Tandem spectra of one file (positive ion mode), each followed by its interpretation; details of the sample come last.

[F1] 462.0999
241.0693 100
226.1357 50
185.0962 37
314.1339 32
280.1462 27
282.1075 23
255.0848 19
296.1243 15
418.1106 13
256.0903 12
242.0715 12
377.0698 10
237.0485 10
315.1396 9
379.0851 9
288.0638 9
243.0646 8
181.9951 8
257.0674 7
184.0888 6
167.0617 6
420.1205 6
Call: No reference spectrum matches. Candidate ion formulas, none certain: C14H25NO14P+ (score 0.50, explains 93%). Precursor loses CO2 to 418.1106. Observed at 237 s.

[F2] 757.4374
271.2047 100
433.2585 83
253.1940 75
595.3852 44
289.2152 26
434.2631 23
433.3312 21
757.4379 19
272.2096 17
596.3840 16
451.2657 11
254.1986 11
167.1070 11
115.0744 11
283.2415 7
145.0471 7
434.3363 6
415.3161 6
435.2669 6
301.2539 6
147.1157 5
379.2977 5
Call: Likely formula C39H64O14 ([M+H]+, ion C39H65O14+). Estimated probability 0.88. Observed at 264 s.
Peak formulas, by exact mass: m/z 115.0744 C6H11O2+ | m/z 145.0471 C6H9O4+ | m/z 147.1157 C11H15+ | m/z 253.1940 C19H25+ | m/z 271.2047 C19H27O+ | m/z 283.2415 C21H31+ | m/z 289.2152 C19H29O2+ | m/z 415.3161 C27H43O3+ | m/z 433.2585 C25H37O6+ | m/z 433.3312 C27H45O4+ | m/z 451.2657 C25H39O7+ | m/z 595.3852 C33H55O9+ | m/z 757.4379 C39H65O14+ precursor

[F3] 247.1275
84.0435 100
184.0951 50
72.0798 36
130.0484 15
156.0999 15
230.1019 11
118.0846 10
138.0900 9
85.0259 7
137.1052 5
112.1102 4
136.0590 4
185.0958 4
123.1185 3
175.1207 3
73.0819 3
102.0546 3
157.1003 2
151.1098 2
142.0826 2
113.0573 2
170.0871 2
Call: Tentatively gamma-glutamylvaline, CC(C)C(NC(=O)CCC(N)C(=O)O)C(=O)O (C10H18N2O5, [M+H]+). Estimated probability 0.55. Observed at 28 s.
Peak formulas, by exact mass: m/z 72.0798 C4H10N+ | m/z 84.0435 C4H6NO+ | m/z 85.0259 C4H5O2+ | m/z 112.1102 C7H14N+ | m/z 118.0846 C5H12NO2+ | m/z 130.0484 C5H8NO3+ | m/z 137.1052 C8H13N2+ | m/z 138.0900 C8H12NO+ | m/z 156.0999 C8H14NO2+ | m/z 184.0951 C9H14NO3+ | m/z 230.1019 C10H16NO5+
Ranked candidates for C10H18N2O5 [M+H]+: gamma-glutamylvaline, CC(C)C(NC(=O)CCC(N)C(=O)O)C(=O)O: 0.55 | 2-amino-5-[[(1S)-1-carboxybutyl]amino]-5-oxopentanoic acid, CCCC(NC(=O)CCC(N)C(=O)O)C(=O)O: 0.04 | H-glu-val-oh, CC(C)C(NC(=O)C(N)CCC(=O)O)C(=O)O: 0.03 | other: 0.38

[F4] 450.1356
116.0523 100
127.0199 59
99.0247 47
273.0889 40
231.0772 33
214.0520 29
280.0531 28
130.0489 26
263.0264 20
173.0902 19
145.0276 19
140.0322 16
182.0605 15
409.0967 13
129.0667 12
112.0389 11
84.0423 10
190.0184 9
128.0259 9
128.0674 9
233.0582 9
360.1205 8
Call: [M+H]+ of C17H27N3O7S2; a weak lead is CC=CSCC(NC(=O)CCC(N)C(=O)O)C(=O)NC(CS(=O)C=CC)C(=O)O or something close to it. Estimated probability 0.51. Observed at 165 s.
Peak formulas, by exact mass: m/z 84.0423 C4H6NO+ | m/z 99.0247 C5H7S+ | m/z 112.0389 C5H6NO2+ | m/z 116.0523 C5H10NS+ | m/z 127.0199 C6H7OS+ | m/z 129.0667 C10H9+ | m/z 130.0489 C5H8NO3+ | m/z 140.0322 C6H6NO3+ | m/z 145.0276 C9H5O2+ | m/z 173.0902 C7H13N2O3+ | m/z 182.0605 C9H12NOS+

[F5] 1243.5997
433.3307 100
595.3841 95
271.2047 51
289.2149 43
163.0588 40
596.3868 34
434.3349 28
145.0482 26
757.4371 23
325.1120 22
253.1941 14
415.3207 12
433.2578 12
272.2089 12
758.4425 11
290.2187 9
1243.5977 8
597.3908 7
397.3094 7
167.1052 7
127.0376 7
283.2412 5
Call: [M+H]+ of C57H94O29; a weak lead is CC1CCC2(OC1)OC1CC3C4CCC5CC(OC6OC(CO)C(O)C(OC7OC(CO)C(OC8OC(CO)C(O)C(OC9OC(CO)C(O)C(O)C9O)C8OC8OC(CO)C(O)C(O)C8O)C(O)C7O)C6O)C(O)CC5(C)C4CCC3(C)C1C2C or something close to it. Estimated probability 0.52. Observed at 263 s.
Peak formulas, by exact mass: m/z 127.0376 C6H7O3+ | m/z 145.0482 C6H9O4+ | m/z 163.0588 C6H11O5+ | m/z 167.1052 C10H15O2+ | m/z 253.1941 C19H25+ | m/z 271.2047 C19H27O+ | m/z 283.2412 C21H31+ | m/z 289.2149 C19H29O2+ | m/z 325.1120 C12H21O10+ | m/z 397.3094 C27H41O2+ | m/z 415.3207 C27H43O3+ | m/z 433.2578 C25H37O6+ | m/z 433.3307 C27H45O4+ | m/z 1243.5977 C57H95O29+ precursor

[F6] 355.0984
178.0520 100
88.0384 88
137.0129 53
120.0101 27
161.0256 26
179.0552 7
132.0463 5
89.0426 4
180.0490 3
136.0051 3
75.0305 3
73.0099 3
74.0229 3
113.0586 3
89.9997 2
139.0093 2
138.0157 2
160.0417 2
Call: Tentatively 2-amino-3-prop-2-enylsulfinylpropanoic acid, C=CC[S+]([O-])CC(N)C(=O)O (C6H11NO3S, [2M+H]+). Another ion of the same compound would help confirm this. Estimated probability 0.52. Observed at 18 s.
Peak formulas, by exact mass: m/z 88.0384 C3H6NO2+ | m/z 120.0101 C3H6NO2S+ | m/z 132.0463 C5H10NOS+ | m/z 161.0256 C6H9O3S+ | m/z 178.0520 C6H12NO3S+

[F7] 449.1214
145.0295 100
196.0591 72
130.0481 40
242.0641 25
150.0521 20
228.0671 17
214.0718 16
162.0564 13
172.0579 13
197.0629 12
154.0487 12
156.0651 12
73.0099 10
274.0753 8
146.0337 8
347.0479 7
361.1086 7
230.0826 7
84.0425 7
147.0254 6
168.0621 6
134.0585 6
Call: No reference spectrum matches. No confident formula. Observed at 75 s.

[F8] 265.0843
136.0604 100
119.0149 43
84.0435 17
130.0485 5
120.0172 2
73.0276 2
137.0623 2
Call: Tentatively Glutamyl-S-methylcysteine, CSCC(NC(=O)CCC(N)C(=O)O)C(=O)O (C9H16N2O5S, [M+H]+). Class: Carboxylic acids and derivatives. Estimated probability 0.68. Observed at 22 s.
Peak formulas, by exact mass: m/z 84.0435 C4H6NO+ | m/z 119.0149 C4H7O2S+ | m/z 130.0485 C5H8NO3+ | m/z 136.0604 C4H10NO4+
Ranked candidates for C9H16N2O5S [M+H]+: Glutamyl-S-methylcysteine, CSCC(NC(=O)CCC(N)C(=O)O)C(=O)O: 0.68 | other: 0.32

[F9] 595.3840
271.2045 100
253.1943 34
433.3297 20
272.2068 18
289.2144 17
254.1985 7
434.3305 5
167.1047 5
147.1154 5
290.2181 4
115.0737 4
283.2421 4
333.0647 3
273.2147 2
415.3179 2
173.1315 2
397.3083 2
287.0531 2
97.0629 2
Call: Likely formula C33H54O9 ([M+H]+, ion C33H55O9+). Estimated probability 0.88. Observed at 263 s.
Peak formulas, by exact mass: m/z 147.1154 C11H15+ | m/z 167.1047 C10H15O2+ | m/z 253.1943 C19H25+ | m/z 271.2045 C19H27O+ | m/z 289.2144 C19H29O2+ | m/z 433.3297 C27H45O4+

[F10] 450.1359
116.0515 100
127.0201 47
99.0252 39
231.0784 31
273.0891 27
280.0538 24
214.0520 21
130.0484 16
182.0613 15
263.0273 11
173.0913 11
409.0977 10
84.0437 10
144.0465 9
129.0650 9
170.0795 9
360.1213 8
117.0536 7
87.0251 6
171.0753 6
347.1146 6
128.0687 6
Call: [M+H]+ of C17H27N3O7S2; a weak lead is CC=CSCC(NC(=O)CCC(N)C(=O)O)C(=O)NC(CS(=O)C=CC)C(=O)O or something close to it. Estimated probability 0.51. Observed at 170 s.
Peak formulas, by exact mass: m/z 84.0437 C4H6NO+ | m/z 87.0251 C4H7S+ | m/z 99.0252 C5H7S+ | m/z 116.0515 C5H10NS+ | m/z 127.0201 C6H7OS+ | m/z 128.0687 C6H10NO2+ | m/z 129.0650 C5H9N2O2+ | m/z 130.0484 C5H8NO3+ | m/z 144.0465 C6H10NOS+ | m/z 170.0795 C8H12NO3+ | m/z 171.0753 C7H11N2O3+ | m/z 173.0913 C7H13N2O3+ | m/z 182.0613 C9H12NOS+ | m/z 280.0538 C8H14N3O6S+

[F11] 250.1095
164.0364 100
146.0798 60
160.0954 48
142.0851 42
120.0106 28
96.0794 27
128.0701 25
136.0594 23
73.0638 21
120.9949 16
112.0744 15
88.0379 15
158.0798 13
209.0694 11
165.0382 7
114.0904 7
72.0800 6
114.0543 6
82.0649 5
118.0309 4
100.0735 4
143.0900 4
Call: Best ion formula, uncertain: C10H20NO4S+. Estimated probability 0.54. Observed at 22 s.
Peak formulas, by exact mass: m/z 72.0800 C4H10N+ | m/z 73.0638 C4H9O+ | m/z 82.0649 C5H8N+ | m/z 88.0379 C3H6NO2+ | m/z 96.0794 C6H10N+ | m/z 100.0735 C5H10NO+ | m/z 112.0744 C6H10NO+ | m/z 114.0543 C5H8NO2+ | m/z 114.0904 C6H12NO+ | m/z 118.0309 C4H8NOS+ | m/z 120.0106 C3H6NO2S+ | m/z 120.9949 C3H5O3S+ | m/z 128.0701 C6H10NO2+ | m/z 136.0594 C4H10NO4+ | m/z 142.0851 C7H12NO2+ | m/z 146.0798 C6H12NO3+ | m/z 158.0798 C7H12NO3+ | m/z 160.0954 C7H14NO3+ | m/z 164.0364 C5H10NO3S+

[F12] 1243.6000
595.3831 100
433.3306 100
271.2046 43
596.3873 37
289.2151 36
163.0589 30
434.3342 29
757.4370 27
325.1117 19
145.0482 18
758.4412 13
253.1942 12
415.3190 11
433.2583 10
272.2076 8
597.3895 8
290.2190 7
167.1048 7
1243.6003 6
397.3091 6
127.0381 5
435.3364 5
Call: Composition C57H95O29+; not identified further. Class: Steroids and steroid derivatives. Estimated probability 0.99. Observed at 262 s.
Peak formulas, by exact mass: m/z 127.0381 C6H7O3+ | m/z 145.0482 C6H9O4+ | m/z 163.0589 C6H11O5+ | m/z 167.1048 C10H15O2+ | m/z 253.1942 C19H25+ | m/z 271.2046 C19H27O+ | m/z 289.2151 C19H29O2+ | m/z 325.1117 C12H21O10+ | m/z 397.3091 C27H41O2+ | m/z 415.3190 C27H43O3+ | m/z 433.2583 C25H37O6+ | m/z 433.3306 C27H45O4+

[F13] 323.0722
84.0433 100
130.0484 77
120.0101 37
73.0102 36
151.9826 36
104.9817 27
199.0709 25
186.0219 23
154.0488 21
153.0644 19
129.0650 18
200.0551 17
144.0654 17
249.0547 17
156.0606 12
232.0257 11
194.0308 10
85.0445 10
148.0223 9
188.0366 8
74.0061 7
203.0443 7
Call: Tentatively gamma-glutamyl-S-allylmercaptocysteine, C=CCSSCC(NC(=O)CCC(N)C(=O)O)C(=O)O (C11H18N2O5S2, [M+H]+). Estimated probability 0.67. Observed at 153 s.
Peak formulas, by exact mass: m/z 73.0102 C3H5S+ | m/z 74.0061 C2H4NS+ | m/z 84.0433 C4H6NO+ | m/z 120.0101 C3H6NO2S+ | m/z 129.0650 C5H9N2O2+ | m/z 130.0484 C5H8NO3+ | m/z 144.0654 C6H10NO3+ | m/z 151.9826 C3H6NO2S2+ | m/z 153.0644 C7H9N2O2+ | m/z 154.0488 C7H8NO3+ | m/z 188.0366 C7H10NO3S+ | m/z 203.0443 C7H11N2O3S+
Ranked candidates for C11H18N2O5S2 [M+H]+: gamma-glutamyl-S-allylmercaptocysteine, C=CCSSCC(NC(=O)CCC(N)C(=O)O)C(=O)O: 0.67 | other: 0.33

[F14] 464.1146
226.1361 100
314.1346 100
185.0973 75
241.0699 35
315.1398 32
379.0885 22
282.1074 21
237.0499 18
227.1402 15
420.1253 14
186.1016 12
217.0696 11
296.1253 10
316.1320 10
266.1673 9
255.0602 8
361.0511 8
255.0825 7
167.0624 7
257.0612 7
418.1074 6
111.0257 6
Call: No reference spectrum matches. Candidate ion formulas, none certain: C17H26N3O8S2+ (score 0.35, explains 100%). Precursor loses CO2 to 420.1253. Observed at 242 s.

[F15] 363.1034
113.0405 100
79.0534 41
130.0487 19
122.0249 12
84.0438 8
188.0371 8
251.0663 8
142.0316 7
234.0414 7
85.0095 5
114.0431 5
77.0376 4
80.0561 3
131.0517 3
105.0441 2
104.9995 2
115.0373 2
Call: Likely formula C14H22N2O5S2 ([M+H]+, ion C14H23N2O5S2+). Class: Carboxylic acids and derivatives. Estimated probability 0.81. Observed at 221 s.
Peak formulas, by exact mass: m/z 79.0534 C6H7+ | m/z 84.0438 C4H6NO+ | m/z 85.0095 C4H5S+ | m/z 113.0405 C6H9S+ | m/z 122.0249 C3H8NO2S+ | m/z 130.0487 C5H8NO3+ | m/z 142.0316 C6H8NOS+ | m/z 188.0371 C7H10NO3S+ | m/z 234.0414 C8H12NO5S+
Ranked candidates for C14H22N2O5S2 [M+H]+: O=C(CCC(NCC=CC=CCS)C(=O)O)NC(CS)C(=O)O (in silico): 0.20 | other: 0.80

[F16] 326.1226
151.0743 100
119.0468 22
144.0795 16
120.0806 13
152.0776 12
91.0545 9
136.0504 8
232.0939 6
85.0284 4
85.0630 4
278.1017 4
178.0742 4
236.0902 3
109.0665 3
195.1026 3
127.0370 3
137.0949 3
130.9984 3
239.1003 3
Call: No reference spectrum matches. No confident formula. Observed at 35 s.

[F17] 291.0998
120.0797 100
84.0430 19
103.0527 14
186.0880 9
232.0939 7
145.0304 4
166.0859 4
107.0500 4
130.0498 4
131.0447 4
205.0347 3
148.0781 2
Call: Tentatively CC=CSCC(NC(=O)CCC(N)C(=O)O)C(=O)O (C11H18N2O5S, [M+H]+). A better scan would help confirm this. Estimated probability 0.52. Observed at 105 s.
Peak formulas, by exact mass: m/z 84.0430 C4H6NO+ | m/z 103.0527 C8H7+ | m/z 120.0797 C8H10N+ | m/z 145.0304 C6H9O2S+ | m/z 166.0859 C9H12NO2+
Ranked candidates for C11H18N2O5S [M+H]+: CC=CSCC(NC(=O)CCC(N)C(=O)O)C(=O)O: 0.52 | other: 0.48

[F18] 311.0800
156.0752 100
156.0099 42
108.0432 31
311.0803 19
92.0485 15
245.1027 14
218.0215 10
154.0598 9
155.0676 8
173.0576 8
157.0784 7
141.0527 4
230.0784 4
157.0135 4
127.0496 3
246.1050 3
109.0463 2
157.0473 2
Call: [M+H]+ of C12H14N4O4S, probably Sulfadimethoxine, COc1cc(NS(=O)(=O)c2ccc(N)cc2)nc(OC)n1. Estimated probability 0.79. Observed at 260 s.
Peak formulas, by exact mass: m/z 92.0485 C6H6N+ (*c1ccc(N)cc1) | m/z 108.0432 C6H6NO+ | m/z 154.0598 C6H8N3O2+ (*Nc1cc(OC)nc(OC)n1) | m/z 155.0676 C8H11O3+ | m/z 156.0099 C6H6NO2S+ (*S(=O)(=O)c1ccc(N)cc1) | m/z 156.0752 C6H10N3O2+ (*Nc1cc(OC)nc(OC)n1) | m/z 218.0215 C6H8N3O4S+ (*S(=O)(=O)Nc1cc(OC)nc(OC)n1) | m/z 245.1027 C12H13N4O2+ | m/z 311.0803 C12H15N4O4S+ precursor
Ranked candidates for C12H14N4O4S [M+H]+: Sulfadimethoxine, COc1cc(NS(=O)(=O)c2ccc(N)cc2)nc(OC)n1: 0.79 | sulphamoprine, COc1cc(OC)nc(NS(=O)(=O)c2ccc(N)cc2)n1: 0.09 | Sulfadoxine, COc1ncnc(NS(=O)(=O)c2ccc(N)cc2)c1OC: 0.05 | other: 0.07

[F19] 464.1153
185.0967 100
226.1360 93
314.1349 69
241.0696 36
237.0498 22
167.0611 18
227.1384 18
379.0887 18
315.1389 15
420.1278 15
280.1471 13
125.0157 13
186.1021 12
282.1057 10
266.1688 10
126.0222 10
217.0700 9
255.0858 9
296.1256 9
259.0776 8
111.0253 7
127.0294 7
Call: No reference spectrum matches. No confident formula. Observed at 240 s.

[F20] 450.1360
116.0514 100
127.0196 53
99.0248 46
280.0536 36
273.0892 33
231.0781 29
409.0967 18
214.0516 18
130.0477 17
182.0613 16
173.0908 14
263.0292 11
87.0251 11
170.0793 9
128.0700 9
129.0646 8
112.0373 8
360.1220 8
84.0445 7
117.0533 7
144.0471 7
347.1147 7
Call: [M+H]+ of C17H27N3O7S2; a weak lead is CC=CSCC(NC(=O)CCC(N)C(=O)O)C(=O)NC(CS(=O)C=CC)C(=O)O or something close to it. Class: Carboxylic acids and derivatives. Estimated probability 0.51. Observed at 168 s.
Peak formulas, by exact mass: m/z 84.0445 C4H6NO+ | m/z 87.0251 C4H7S+ | m/z 99.0248 C5H7S+ | m/z 112.0373 C5H6NO2+ | m/z 116.0514 C5H10NS+ | m/z 127.0196 C6H7OS+ | m/z 128.0700 C6H10NO2+ | m/z 129.0646 C5H9N2O2+ | m/z 130.0477 C5H8NO3+ | m/z 144.0471 C6H10NOS+ | m/z 170.0793 C8H12NO3+ | m/z 173.0908 C7H13N2O3+ | m/z 182.0613 C9H12NOS+ | m/z 214.0516 C9H12NO3S+ | m/z 263.0292 C8H11N2O6S+

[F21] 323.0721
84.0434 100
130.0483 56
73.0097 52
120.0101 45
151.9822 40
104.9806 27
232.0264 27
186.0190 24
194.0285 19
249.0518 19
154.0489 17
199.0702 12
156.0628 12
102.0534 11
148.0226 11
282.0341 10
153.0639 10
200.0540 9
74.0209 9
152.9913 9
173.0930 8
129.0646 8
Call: Tentatively gamma-glutamyl-S-allylmercaptocysteine, C=CCSSCC(NC(=O)CCC(N)C(=O)O)C(=O)O (C11H18N2O5S2, [M+H]+). Estimated probability 0.67. Observed at 157 s.
Peak formulas, by exact mass: m/z 73.0097 C3H5S+ | m/z 84.0434 C4H6NO+ | m/z 102.0534 C4H8NO2+ | m/z 120.0101 C3H6NO2S+ | m/z 129.0646 C5H9N2O2+ | m/z 130.0483 C5H8NO3+ | m/z 151.9822 C3H6NO2S2+ | m/z 153.0639 C7H9N2O2+ | m/z 154.0489 C7H8NO3+ | m/z 156.0628 C7H10NO3+ | m/z 186.0190 C7H8NO3S+ | m/z 194.0285 C6H12NO2S2+ | m/z 199.0702 C8H11N2O4+ | m/z 249.0518 C8H13N2O5S+
Ranked candidates for C11H18N2O5S2 [M+H]+: gamma-glutamyl-S-allylmercaptocysteine, C=CCSSCC(NC(=O)CCC(N)C(=O)O)C(=O)O: 0.67 | other: 0.33

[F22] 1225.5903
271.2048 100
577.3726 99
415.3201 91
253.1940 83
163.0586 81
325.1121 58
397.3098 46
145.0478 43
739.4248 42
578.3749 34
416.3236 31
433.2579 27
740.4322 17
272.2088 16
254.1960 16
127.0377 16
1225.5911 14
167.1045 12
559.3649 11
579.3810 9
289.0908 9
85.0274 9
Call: Likely formula C57H92O28 ([M+H]+, ion C57H93O28+). Estimated probability 0.76. Observed at 270 s.
Peak formulas, by exact mass: m/z 85.0274 C4H5O2+ | m/z 127.0377 C6H7O3+ | m/z 145.0478 C6H9O4+ | m/z 163.0586 C6H11O5+ | m/z 167.1045 C10H15O2+ | m/z 253.1940 C19H25+ | m/z 271.2048 C19H27O+ | m/z 289.0908 C12H17O8+ | m/z 325.1121 C12H21O10+ | m/z 397.3098 C27H41O2+ | m/z 415.3201 C27H43O3+ | m/z 433.2579 C25H37O6+
Ranked candidates: CC1=C(CCC(C)COC2OC(CO)C(O)C(O)C2O)OC2CC3C4CC=C5CC(OC6OC(CO)C(OC7OC(CO)C(O)C(OC8OC(CO)C(O)C(O)C8O)C7OC7OC(CO)C(O)C(O)C7O)C(O)C6O)CCC5(C)C4CCC3(C)C12 as [M+H]+: 0.46 | CC(CCC1(O)OC2CC3C4CC=C5CC(OC6OC(CO)C(OC7OC(CO)C(O)C(OC8OC(CO)C(O)C(O)C8O)C7OC7OC(CO)C(O)C(O)C7O)C(O)C6O)CCC5(C)C4CCC3(C)C2C1C)COC1OC(CO)C(O)C(O)C1O as [M+H-H2O]+: 0.07 | other: 0.47

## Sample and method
Source given for the study: food metagenome
Acquired on: maXis
Material: food and beverage
Method: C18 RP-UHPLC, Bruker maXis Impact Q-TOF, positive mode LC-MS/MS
Extract: ethanol
Dataset: Global Foodomics dataset 3500
